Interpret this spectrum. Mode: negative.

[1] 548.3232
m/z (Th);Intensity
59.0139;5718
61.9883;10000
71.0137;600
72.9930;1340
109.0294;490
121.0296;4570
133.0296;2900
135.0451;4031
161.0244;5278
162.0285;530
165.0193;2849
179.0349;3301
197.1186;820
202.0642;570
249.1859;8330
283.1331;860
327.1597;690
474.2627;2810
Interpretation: Main product ions: 249.1859 C16H25O2-, 161.0244 C9H5O3-, 121.0296 C7H5O2-, 59.0139 C2H3O2-. Tentative composition C30H46NO8-. CE 27.5.

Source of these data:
Organism listed for the study: Perilla frutescens
Instrument: Q Exactive
Study: Reference metabolome of Perilla frutescens, several tissues, redundant spectra removed
